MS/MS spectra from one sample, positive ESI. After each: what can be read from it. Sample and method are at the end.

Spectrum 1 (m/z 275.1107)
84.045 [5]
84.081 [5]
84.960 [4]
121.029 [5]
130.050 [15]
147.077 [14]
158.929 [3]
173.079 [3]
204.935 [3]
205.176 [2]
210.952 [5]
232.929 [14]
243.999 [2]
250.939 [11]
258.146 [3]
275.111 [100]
Fragments with one fitting formula: 147.077 C5H11N2O3+, 130.050 C5H8NO3+, 84.081 C5H10N+, 84.045 C4H6NO+. tR 0.7 min.

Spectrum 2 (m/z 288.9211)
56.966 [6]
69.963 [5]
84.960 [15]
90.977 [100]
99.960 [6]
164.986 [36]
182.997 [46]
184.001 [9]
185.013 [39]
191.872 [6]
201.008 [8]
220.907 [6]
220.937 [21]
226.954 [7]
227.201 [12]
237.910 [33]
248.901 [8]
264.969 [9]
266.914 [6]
Likely inorganic or metal-containing ion. Estimated probability 0.65. tR 0.7 min.

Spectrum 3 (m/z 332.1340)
85.029 [48] = C4H5O2+
107.049 [11] = C7H7O+
127.039 [9] = C6H7O3+
135.003 [54]
139.040 [71] = C7H7O3+
145.050 [18] = C6H9O4+
149.060 [100] = C9H9O2+
166.963 [15]
194.053 [7]
308.900 [35]
309.897 [8]
327.767 [8]
Likely formula C14H18O8 ([M+NH4]+, ion C14H22NO8+). This scan alone may not settle the call. Estimated probability 0.89. tR 0.7 min.
Chance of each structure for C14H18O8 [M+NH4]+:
  O=C(O)Cc1ccc(OC2OC(CO)C(O)C(O)C2O)cc1 (13%)
  COC(=O)c1ccc(OC2OC(CO)C(O)C(O)C2O)cc1 (5%)
  other (82%)

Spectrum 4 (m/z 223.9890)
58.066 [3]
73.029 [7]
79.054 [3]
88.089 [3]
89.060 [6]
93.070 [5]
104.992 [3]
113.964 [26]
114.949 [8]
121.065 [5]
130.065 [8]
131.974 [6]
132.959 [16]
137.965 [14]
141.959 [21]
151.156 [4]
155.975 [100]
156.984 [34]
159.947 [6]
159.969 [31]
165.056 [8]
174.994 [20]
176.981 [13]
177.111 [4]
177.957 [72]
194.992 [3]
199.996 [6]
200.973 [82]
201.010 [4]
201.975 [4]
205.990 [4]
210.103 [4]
Likely inorganic or metal-containing ion. Estimated probability 0.80. tR 0.6 min.

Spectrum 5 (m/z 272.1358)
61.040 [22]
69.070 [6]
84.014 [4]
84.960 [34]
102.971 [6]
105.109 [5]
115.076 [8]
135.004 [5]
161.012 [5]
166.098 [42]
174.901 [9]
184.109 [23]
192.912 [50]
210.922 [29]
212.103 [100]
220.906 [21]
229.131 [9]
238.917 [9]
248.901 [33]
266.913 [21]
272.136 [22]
Ion formula probably C10H18N5O4+. tR 0.7 min.

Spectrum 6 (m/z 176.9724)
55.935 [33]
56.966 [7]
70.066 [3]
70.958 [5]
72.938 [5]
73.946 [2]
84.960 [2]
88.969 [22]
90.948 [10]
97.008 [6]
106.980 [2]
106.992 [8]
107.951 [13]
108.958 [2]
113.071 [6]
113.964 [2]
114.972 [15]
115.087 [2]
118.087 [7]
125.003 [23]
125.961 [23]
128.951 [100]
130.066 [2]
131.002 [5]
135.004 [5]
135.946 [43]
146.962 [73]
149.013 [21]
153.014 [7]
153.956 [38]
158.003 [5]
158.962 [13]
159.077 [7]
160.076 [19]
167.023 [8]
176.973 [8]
Likely inorganic or metal-containing ion. Estimated probability 0.80. tR 0.7 min.

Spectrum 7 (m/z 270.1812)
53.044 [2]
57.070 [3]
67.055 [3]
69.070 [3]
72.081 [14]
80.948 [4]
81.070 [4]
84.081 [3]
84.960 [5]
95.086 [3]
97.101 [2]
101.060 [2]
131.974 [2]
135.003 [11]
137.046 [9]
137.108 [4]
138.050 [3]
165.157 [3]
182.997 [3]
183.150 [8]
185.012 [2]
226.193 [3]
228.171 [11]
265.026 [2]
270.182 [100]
Mass differences fit C2H2O to 228.171, CO2 to 226.193. Fragments with one fitting formula: 137.108 C8H13N2+, 101.060 C5H9O2+, 97.101 C7H13+, 95.086 C7H11+, 84.081 C5H10N+, 81.070 C6H9+, 72.081 C4H10N+, 69.070 C5H9+, 67.055 C5H7+, 57.070 C4H9+. tR 0.6 min.

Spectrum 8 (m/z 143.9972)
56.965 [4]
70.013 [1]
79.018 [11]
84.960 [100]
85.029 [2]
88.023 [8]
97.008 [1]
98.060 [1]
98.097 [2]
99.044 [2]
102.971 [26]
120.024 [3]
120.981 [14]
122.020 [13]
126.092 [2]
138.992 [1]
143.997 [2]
Likely inorganic or metal-containing ion. Estimated probability 0.80. tR 0.6 min.

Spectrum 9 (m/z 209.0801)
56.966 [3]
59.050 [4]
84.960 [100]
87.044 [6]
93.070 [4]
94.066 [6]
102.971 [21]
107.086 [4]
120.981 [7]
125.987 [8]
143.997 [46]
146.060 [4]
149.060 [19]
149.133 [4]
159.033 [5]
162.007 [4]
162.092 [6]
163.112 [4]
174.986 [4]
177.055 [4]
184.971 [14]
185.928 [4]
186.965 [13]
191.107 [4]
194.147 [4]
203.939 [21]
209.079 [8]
Fragments with one fitting formula: 87.044 C4H7O2+. tR 0.7 min.

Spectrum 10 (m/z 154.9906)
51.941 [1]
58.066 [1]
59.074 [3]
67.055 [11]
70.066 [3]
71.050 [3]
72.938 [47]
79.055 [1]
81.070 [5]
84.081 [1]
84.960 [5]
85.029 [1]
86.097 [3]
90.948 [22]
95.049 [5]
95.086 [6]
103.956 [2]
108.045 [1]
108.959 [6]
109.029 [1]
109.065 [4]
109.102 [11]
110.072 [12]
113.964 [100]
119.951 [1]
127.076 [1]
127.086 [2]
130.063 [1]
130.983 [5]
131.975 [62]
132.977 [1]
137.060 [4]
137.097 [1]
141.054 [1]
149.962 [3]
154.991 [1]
Likely inorganic or metal-containing ion. Estimated probability 0.80. tR 0.7 min.

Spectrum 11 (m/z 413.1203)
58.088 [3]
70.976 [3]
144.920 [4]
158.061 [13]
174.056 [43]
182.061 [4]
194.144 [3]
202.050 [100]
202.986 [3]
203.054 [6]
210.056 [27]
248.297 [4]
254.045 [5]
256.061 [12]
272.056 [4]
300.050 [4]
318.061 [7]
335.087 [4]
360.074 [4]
No annotation. tR 0.7 min.

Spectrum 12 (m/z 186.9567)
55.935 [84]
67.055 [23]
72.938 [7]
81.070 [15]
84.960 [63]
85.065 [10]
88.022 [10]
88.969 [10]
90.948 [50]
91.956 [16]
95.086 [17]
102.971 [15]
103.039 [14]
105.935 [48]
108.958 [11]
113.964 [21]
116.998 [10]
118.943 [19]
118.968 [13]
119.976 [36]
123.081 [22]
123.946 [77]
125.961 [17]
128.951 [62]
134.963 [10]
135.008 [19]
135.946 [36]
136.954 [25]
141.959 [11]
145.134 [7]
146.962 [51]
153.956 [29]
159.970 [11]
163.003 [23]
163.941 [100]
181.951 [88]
Likely inorganic or metal-containing ion. Estimated probability 0.80. tR 0.6 min.

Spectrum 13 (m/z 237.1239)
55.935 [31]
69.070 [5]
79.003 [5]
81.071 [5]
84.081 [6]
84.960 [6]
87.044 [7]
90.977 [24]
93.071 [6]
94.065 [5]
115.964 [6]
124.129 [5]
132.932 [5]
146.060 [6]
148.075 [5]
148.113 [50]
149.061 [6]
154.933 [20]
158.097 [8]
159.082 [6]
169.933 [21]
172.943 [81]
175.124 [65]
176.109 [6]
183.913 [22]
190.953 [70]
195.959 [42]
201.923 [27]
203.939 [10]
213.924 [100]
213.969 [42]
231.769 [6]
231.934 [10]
The ion is C12H17N2O3+. This scan alone may not settle the call. Much of the strong signal is not assigned to this ion. tR 0.7 min.

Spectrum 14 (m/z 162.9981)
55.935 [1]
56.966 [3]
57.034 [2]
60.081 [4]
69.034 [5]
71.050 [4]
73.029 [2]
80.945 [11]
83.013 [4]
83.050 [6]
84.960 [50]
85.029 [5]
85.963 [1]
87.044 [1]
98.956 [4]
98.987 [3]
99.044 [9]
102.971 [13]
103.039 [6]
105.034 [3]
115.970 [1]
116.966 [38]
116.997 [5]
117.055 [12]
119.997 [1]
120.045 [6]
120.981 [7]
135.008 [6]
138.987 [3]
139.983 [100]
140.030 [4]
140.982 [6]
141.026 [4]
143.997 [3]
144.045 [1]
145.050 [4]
Likely inorganic or metal-containing ion. This scan alone may not settle the call. Estimated probability 0.78. tR 0.7 min.

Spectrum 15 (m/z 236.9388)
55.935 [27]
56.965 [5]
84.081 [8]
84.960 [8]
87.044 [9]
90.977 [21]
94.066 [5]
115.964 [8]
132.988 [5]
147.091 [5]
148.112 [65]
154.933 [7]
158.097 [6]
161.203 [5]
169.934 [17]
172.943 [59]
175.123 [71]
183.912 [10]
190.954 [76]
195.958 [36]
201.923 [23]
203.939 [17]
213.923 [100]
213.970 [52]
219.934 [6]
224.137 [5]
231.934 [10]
Likely inorganic or metal-containing ion. Estimated probability 0.80. tR 0.7 min.

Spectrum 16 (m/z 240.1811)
71.086 [5] = C5H11+
73.029 [5] = C3H5O2+
81.070 [9] = C6H9+
89.060 [100] = C4H9O2+
95.086 [11] = C7H11+
102.934 [6]
107.071 [7] = C4H11O3+
120.011 [7]
132.158 [6]
133.086 [34]
177.113 [8] = C8H17O4+ loss of C2H9NO
194.945 [12]
195.124 [82] = C8H19O5+ loss of C2H7N
198.205 [5]
212.832 [6]
217.961 [13]
Likely formula C10H22O5 ([M+NH4]+, ion C10H26NO5+). Likely class: Organooxygen compounds. Estimated probability 0.75. tR 0.6 min.
Chance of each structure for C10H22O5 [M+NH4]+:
  3,6,9,12-Tetraoxatetradecan-1-ol, CCOCCOCCOCCOCCO (46%)
  other (54%)
